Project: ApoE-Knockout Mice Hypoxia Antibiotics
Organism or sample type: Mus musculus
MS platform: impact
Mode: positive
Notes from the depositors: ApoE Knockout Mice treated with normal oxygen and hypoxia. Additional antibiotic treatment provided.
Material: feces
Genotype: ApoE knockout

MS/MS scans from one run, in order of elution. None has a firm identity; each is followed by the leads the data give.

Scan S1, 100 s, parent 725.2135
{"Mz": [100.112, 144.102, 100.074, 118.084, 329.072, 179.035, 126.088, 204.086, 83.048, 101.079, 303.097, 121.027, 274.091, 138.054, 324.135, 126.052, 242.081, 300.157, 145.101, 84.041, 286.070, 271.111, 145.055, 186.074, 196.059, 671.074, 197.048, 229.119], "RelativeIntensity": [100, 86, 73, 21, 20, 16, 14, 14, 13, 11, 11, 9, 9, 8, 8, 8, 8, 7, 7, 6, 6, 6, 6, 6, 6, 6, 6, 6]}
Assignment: By mass alone: 145.101 C11H13+, 144.102 C7H14NO2+, 100.112 C6H14N+.

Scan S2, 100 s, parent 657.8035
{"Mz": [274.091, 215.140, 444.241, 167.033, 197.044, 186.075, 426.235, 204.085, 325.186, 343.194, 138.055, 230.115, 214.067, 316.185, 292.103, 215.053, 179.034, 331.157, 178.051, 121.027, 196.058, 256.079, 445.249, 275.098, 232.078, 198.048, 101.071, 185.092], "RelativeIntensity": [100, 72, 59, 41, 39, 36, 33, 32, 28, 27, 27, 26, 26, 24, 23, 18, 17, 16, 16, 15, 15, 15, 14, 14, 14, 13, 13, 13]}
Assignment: By mass alone: 101.071 C4H9N2O+.

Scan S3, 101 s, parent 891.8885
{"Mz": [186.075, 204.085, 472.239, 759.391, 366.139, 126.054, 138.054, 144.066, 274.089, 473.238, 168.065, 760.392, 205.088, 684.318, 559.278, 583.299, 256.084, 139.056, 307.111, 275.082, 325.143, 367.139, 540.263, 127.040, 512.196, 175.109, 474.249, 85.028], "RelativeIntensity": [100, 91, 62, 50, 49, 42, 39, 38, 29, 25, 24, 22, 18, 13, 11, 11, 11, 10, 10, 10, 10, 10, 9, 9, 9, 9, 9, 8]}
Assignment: By mass alone: 168.065 C8H10NO3+, 144.066 C6H10NO3+, 127.040 C6H7O3+, 85.028 C4H5O2+.

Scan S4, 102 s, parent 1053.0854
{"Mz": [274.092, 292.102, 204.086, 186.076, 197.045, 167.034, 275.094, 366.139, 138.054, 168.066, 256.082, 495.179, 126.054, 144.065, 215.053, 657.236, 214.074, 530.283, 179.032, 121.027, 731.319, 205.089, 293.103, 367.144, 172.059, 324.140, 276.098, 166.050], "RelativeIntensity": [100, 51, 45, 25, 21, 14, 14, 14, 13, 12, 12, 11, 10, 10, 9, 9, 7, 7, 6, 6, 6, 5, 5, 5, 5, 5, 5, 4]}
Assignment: By mass alone: 168.066 C8H10NO3+, 144.065 C6H10NO3+.

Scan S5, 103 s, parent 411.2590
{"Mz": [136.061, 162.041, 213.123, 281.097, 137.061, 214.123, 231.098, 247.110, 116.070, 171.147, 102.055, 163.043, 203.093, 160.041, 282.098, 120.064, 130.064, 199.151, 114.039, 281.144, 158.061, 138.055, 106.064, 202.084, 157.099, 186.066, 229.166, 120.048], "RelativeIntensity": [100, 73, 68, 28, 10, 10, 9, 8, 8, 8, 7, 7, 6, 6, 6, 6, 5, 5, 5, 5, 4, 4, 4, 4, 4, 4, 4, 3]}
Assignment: Ion formula C20H35N4O5+; adduct and structure open. Class: Polypeptides. (p = 0.98).
Peak assignments: 231.098 C9H15N2O5+ (C11H20N2 lost); 213.123 C10H17N2O3+ (C10H18N2O2 lost); 203.093 C10H11N4O+; 162.041 C8H6N2O2+•; 138.055 C7H8NO2+; 130.064 C9H8N+; 120.064 C4H10NO3+; 116.070 C5H10NO2+; 102.055 C4H8NO2+

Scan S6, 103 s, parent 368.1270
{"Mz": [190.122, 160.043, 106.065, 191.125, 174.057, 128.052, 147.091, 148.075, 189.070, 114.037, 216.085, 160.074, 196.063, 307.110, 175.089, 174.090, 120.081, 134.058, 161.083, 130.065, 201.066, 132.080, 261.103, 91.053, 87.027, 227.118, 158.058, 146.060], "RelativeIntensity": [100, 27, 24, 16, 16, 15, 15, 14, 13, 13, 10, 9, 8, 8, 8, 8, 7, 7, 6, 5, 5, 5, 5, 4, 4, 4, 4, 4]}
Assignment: Best ion formula, uncertain: C16H22N3O5S+. (p = 0.68).
Peak assignments: 307.110 C15H19N2O3S+ (CH3NO2 lost); 261.103 C14H17N2OS+ (C2H5NO4 lost); 227.118 C14H15N2O+ (C2H7NO4S lost); 201.066 C11H9N2O2+ (C5H13NO3S lost); 196.063 C6H14NO4S+ (C10H8N2O lost); 190.122 C12H16NO+ (C4H6N2O4S lost); 175.089 C7H15N2OS+ (C9H7NO4 lost); 174.090 C11H12NO+ (C5H10N2O4S lost); 174.057 C7H12NO2S+ (C9H10N2O3 lost); 160.043 C6H10NO2S+; 148.075 C9H10NO+; 147.091 C9H11N2+; 132.080 C9H10N+; 130.065 C9H8N+; 128.052 C6H10NS+; 120.081 C8H10N+; 114.037 C5H8NS+; 106.065 C7H8N+; 91.053 C7H7+
Chance of each structure for C16H21N3O5S [M+H]+: CC1(C)SC(C(NC(=O)C(N)c2ccccc2)C(=O)O)NC1C(=O)O (0.39); CC1(C)SC(C(NC(=O)C(N)c2ccccc2)C2OO2)NC1C(=O)O (0.03); CC(C)(S)C(N=CC(NC(=O)C(N)c1ccccc1)C(=O)O)C(=O)O (in silico) (0.03); none of these (0.55)

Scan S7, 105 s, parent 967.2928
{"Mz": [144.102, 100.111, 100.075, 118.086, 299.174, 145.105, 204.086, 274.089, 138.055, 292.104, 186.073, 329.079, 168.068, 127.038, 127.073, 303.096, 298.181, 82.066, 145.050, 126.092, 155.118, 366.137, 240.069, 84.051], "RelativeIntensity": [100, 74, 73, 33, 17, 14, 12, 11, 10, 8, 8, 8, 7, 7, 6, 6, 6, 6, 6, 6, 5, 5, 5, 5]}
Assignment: By mass alone: 155.118 C8H15N2O+, 144.102 C7H14NO2+, 138.055 C7H8NO2+, 126.092 C7H12NO+, 118.086 C5H12NO2+, 100.111 C6H14N+.

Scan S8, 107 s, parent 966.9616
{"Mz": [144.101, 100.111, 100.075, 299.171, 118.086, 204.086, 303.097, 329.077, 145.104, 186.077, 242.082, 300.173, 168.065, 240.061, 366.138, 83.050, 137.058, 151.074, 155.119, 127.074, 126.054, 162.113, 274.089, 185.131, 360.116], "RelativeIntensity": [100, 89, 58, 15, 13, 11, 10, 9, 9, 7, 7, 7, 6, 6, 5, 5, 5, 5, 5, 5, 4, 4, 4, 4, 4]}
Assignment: By mass alone: 168.065 C8H10NO3+, 118.086 C5H12NO2+, 100.111 C6H14N+, 83.050 C5H7O+.

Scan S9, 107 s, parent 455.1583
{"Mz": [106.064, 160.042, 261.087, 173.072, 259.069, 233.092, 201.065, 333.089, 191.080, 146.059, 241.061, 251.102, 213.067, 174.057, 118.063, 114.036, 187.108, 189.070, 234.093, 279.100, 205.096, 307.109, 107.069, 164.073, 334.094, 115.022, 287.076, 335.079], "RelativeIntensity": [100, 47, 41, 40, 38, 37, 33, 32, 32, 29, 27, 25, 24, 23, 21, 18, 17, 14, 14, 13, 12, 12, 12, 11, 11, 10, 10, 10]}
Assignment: Ion C19H27N4O7S+, likely [M+H]+ of C19H26N4O7S; structure open. (p = 0.81).
Peak assignments: 335.079 C14H15N4O4S+ (C5H12O3 lost); 333.089 C16H17N2O4S+ (C3H10N2O3 lost); 287.076 C13H11N4O4+ (C6H16O3S lost); 261.087 C13H13N2O4+ (C6H14N2O3S lost); 251.102 C12H15N2O4+; 241.061 C13H9N2O3+; 233.092 C12H13N2O3+; 205.096 C11H13N2O2+; 191.080 C10H11N2O2+; 189.070 C15H9+; 164.073 C6H14NO2S+; 160.042 C6H10NO2S+; 146.059 C9H8NO+; 106.064 C7H8N+
Chance of each structure for C19H26N4O7S [M+H]+: CC1(C)SC(C(NC(=O)C(N)c2ccccc2)C(=O)NC(CO)C(=O)O)NC1C(=O)O (in silico) (0.15); none of these (0.85)

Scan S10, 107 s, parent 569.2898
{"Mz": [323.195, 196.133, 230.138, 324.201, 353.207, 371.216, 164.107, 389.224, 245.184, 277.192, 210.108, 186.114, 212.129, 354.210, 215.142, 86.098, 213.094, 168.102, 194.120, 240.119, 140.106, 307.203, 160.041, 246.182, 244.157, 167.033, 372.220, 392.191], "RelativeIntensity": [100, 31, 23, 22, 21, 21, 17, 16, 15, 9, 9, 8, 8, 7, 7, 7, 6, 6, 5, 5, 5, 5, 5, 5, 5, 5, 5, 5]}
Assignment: Mass differences fit C6H12O6 to 389.224, C12H20O10 to 245.184.

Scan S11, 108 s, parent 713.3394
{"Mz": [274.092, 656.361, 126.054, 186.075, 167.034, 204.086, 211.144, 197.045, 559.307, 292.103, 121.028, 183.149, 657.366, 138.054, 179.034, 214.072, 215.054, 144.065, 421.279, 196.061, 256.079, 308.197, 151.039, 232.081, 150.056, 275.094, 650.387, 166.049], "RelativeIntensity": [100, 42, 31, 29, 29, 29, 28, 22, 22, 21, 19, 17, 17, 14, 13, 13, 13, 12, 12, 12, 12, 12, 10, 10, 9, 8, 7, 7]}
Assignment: By mass alone: 144.065 C6H10NO3+.

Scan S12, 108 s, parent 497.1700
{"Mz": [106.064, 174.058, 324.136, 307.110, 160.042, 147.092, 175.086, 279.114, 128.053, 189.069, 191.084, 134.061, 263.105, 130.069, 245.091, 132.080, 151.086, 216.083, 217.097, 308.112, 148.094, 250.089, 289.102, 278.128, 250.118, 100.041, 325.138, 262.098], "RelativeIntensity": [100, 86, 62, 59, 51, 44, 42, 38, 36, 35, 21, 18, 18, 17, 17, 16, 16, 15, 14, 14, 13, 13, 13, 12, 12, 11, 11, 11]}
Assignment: Reads as calcium adduct ion (CaC17H35N3O9S+). (p = 0.57)

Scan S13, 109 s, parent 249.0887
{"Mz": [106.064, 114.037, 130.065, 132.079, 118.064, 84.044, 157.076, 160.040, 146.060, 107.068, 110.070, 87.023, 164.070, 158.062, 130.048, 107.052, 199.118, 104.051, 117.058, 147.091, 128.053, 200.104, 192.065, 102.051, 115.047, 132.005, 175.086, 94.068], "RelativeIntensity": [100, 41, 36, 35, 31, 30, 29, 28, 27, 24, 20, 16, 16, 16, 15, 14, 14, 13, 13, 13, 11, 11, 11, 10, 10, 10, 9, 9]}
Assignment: By mass alone: 157.076 C10H9N2+, 147.091 C9H11N2+, 130.065 C9H8N+, 110.070 C5H8N3+, 106.064 C7H8N+, 84.044 C4H6NO+.

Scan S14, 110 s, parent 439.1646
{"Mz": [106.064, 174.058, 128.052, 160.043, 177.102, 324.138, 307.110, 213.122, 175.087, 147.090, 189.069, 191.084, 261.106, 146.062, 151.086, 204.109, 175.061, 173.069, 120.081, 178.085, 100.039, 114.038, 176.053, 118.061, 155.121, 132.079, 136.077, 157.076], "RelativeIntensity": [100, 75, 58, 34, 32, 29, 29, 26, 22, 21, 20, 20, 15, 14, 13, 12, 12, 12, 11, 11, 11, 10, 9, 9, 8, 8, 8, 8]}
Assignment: Ion C19H27N4O6S+, likely [M+H]+ of C19H26N4O6S; structure open. A better scan would help confirm this. (p = 0.78).
Peak assignments: 307.110 C15H19N2O3S+ (C4H8N2O3 lost); 213.122 C10H17N2O3+; 178.085 C10H12NO2+; 177.102 C10H13N2O+; 175.087 C10H11N2O+; 174.058 C7H12NO2S+; 160.043 C6H10NO2S+; 157.076 C10H9N2+; 151.086 C8H11N2O+; 128.052 C6H10NS+; 120.081 C8H10N+; 118.061 C3H8N3O2+; 114.038 C5H8NS+; 106.064 C7H8N+; 100.039 C4H6NO2+

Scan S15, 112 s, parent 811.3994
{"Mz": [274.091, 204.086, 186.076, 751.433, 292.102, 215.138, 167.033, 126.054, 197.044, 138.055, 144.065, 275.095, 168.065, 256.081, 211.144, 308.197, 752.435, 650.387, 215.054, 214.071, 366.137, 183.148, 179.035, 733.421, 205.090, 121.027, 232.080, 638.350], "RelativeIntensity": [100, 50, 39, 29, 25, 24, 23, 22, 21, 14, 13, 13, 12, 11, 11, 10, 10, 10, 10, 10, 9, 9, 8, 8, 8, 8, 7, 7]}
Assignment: By mass alone: 144.065 C6H10NO3+, 138.055 C7H8NO2+.

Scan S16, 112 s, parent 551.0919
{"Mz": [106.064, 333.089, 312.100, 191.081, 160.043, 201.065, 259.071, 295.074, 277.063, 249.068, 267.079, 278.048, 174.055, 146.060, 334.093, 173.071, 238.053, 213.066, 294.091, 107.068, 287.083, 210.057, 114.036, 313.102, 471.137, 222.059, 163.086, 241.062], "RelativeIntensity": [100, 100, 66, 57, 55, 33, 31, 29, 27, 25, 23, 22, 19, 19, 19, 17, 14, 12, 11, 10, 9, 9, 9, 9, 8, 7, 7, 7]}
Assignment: By mass alone: 106.064 C7H8N+.

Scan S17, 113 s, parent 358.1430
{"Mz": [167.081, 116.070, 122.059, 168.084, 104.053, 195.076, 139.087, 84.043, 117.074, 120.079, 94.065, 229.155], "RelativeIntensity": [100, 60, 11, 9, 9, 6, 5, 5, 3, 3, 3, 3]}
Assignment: Ion C15H24N3O5S+, likely [M+H]+ of C15H23N3O5S; structure open. (p = 0.84).
Peak assignments: 195.076 C9H11N2O3+ (C6H13NO2S lost); 167.081 C8H11N2O2+ (C7H13NO3S lost); 139.087 C7H11N2O+; 122.059 C7H8NO+; 116.070 C5H10NO2+; 104.053 C4H10NS+; 84.043 C4H6NO+
Chance of each structure: CSCCC(NC(=O)C1CCC(=O)N1)C(=O)N1CCCC1C(=O)O as [M+H]+ (in silico) (0.20); Glu-Met-Pro, CSCCC(NC(=O)C(N)CCC(=O)O)C(=O)N1CCCC1C(=O)O as [M+H-H2O]+ (0.04); none of these (0.76)

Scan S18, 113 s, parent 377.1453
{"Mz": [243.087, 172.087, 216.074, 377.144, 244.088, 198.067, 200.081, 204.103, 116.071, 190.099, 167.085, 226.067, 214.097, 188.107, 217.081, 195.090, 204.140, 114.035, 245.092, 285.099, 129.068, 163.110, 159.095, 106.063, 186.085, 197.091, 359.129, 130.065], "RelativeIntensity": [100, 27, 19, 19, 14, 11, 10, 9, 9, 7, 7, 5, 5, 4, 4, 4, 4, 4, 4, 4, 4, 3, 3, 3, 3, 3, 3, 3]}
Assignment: [M+H]+ of C17H20N4O6, probably Riboflavin, Cc1cc2nc3c(=O)[nH]c(=O)nc-3n(CC(O)C(O)C(O)CO)c2cc1C. (p = 0.88).
Peak assignments: 377.144 C17H21N4O6+ precursor; 217.081 C8H13N2O5+ (C9H8N2O lost); 216.074 C8H12N2O5+•; 214.097 C12H12N3O+ (C5H9NO5 lost); 200.081 C11H10N3O+ (C6H11NO5 lost); 188.107 C12H14NO+ (C5H7N3O5 lost); 172.087 C10H10N3+; 167.085 C13H11+; 116.071 C5H10NO2+
Chance of each structure for C17H20N4O6 [M+H]+: Riboflavin, Cc1cc2nc3c(=O)[nH]c(=O)nc-3n(CC(O)C(O)C(O)CO)c2cc1C (0.88); none of these (0.12)

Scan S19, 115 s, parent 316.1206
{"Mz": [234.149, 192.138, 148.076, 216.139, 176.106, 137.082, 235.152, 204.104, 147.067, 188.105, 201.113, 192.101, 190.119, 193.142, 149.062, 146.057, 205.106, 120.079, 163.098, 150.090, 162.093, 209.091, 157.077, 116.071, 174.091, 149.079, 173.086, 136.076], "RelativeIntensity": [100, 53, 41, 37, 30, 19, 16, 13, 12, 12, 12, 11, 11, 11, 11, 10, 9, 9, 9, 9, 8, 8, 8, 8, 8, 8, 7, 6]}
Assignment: Tentative formulas, best first: C14H22NO5S+, score 0.62. If right, neutral C14H21NO5S, [M+H]+. Under C14H22NO5S+: assigned ions: 234.149 C14H20NO2+, 216.139 C14H18NO+, 205.106 C9H17O5+, 204.104 C9H18NO2S+, 192.138 C12H18NO+, 192.101 C11H14NO2+, 176.106 C11H14NO+, 174.091 C11H12NO+, 150.090 C9H12NO+, 149.062 C6H13O2S+, 148.076 C9H10NO+, 116.071 C5H10NO2+.
